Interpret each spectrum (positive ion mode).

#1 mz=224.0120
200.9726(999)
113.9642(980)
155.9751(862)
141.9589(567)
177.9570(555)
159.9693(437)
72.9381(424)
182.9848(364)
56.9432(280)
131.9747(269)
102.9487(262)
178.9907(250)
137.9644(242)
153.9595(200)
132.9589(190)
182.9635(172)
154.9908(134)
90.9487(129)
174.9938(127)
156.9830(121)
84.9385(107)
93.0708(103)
Reads as inorganic or metal-containing ion. Retention time: 10.8 min.

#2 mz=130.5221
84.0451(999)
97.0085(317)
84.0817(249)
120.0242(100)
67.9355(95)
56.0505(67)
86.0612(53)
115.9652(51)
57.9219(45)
No confident match or formula. Retention time: 10.8 min.

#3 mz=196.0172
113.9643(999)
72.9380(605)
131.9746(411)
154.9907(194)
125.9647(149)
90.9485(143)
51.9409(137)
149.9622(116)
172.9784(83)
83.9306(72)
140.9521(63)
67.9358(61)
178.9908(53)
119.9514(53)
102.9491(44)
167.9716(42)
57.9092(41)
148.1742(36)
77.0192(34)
Reads as inorganic or metal-containing ion. Retention time: 10.8 min.

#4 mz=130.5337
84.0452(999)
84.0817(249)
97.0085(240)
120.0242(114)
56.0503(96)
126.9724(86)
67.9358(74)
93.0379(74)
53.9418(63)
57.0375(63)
Not annotated. Retention time: 10.8 min.

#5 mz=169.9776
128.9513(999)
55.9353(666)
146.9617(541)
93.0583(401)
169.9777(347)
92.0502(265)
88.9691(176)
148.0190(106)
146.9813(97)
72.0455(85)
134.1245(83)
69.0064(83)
Reads as inorganic or metal-containing ion. Retention time: 10.8 min.

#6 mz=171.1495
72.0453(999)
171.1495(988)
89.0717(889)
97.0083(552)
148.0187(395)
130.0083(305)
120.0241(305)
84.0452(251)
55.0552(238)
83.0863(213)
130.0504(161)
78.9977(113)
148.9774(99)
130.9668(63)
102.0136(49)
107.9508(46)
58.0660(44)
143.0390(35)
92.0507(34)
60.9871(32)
Main product ions: 89.0717 C3H9N2O+, 72.0453 C3H6NO+. C9H19N2O+; most likely C9H18N2O as [M+H]+. No structure assigned. Retention time: 10.8 min.
Possible structures for C9H18N2O [M+H]+ (probability): 3-Cyclohexyl-1,1-dimethylurea, CN(C)C(=O)NC1CCCCC1, p=0.43 | something else, p=0.57

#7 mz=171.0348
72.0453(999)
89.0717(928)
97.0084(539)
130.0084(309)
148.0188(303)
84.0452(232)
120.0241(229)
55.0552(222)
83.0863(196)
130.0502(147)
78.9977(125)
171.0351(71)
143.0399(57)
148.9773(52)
By mass alone: 84.0452 C4H6NO+, 55.0552 C4H7+. Retention time: 10.8 min.

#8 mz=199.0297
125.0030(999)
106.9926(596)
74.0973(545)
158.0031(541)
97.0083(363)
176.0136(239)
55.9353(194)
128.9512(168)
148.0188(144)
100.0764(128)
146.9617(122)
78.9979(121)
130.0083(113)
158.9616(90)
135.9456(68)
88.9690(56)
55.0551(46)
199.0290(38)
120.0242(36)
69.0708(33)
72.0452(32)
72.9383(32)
No confident match or formula. Retention time: 10.8 min.

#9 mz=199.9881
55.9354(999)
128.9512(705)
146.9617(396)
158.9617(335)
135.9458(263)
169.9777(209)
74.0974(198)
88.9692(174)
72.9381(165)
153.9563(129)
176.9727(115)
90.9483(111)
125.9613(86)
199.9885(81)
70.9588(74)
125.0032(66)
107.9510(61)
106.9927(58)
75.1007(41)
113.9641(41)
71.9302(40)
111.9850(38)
Reads as inorganic or metal-containing ion. Retention time: 10.8 min.

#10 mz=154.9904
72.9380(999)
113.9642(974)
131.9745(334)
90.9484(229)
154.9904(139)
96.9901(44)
Reads as inorganic or metal-containing ion. Retention time: 10.9 min.

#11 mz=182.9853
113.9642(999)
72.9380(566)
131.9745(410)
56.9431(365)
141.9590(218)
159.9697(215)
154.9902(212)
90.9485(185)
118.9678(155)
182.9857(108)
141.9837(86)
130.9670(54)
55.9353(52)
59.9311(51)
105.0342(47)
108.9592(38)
Reads as inorganic or metal-containing ion. Retention time: 10.9 min.

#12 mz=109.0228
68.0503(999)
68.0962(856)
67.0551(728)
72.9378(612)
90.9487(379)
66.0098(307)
Reads as inorganic or metal-containing ion. A better scan would help confirm this. Retention time: 10.9 min.

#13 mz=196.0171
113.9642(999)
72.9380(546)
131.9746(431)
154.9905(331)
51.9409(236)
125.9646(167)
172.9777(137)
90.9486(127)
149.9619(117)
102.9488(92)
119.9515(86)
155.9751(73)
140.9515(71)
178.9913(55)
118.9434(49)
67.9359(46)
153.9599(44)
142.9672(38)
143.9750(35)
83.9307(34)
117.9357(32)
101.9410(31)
Reads as inorganic or metal-containing ion. Retention time: 10.9 min.

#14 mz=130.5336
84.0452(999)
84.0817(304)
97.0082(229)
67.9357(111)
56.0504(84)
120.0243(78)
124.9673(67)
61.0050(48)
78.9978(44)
Unknown. Retention time: 10.9 min.

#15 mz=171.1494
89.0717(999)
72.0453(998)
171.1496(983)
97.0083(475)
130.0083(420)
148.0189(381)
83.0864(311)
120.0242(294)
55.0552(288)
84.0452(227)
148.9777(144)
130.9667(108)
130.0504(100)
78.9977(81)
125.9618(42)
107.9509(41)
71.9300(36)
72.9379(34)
Main product ions: 89.0717 C3H9N2O+, 84.0452 C4H6NO+, 83.0864 C6H11+, 72.0453 C3H6NO+, 55.0552 C4H7+. C9H19N2O+; most likely C9H18N2O as [M+H]+. No structure assigned. Retention time: 10.9 min.
Possible structures for C9H18N2O [M+H]+ (probability): 3-Cyclohexyl-1,1-dimethylurea, CN(C)C(=O)NC1CCCCC1, p=0.43 | something else, p=0.57

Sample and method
Species: Mus musculus
MS platform: Q Exactive
Preparation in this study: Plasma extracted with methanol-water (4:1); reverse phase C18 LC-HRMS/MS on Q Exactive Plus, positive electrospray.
Strain: C57Bl/6j
Treatment: prebiotic
Extract: methanol-water (4:1)
Health: healthy
Method: C18 positive, Q Exactive Plus
Material: blood plasma
Data set: R 01.05 Mice sera fed with prebiotic or antibiotics
Repository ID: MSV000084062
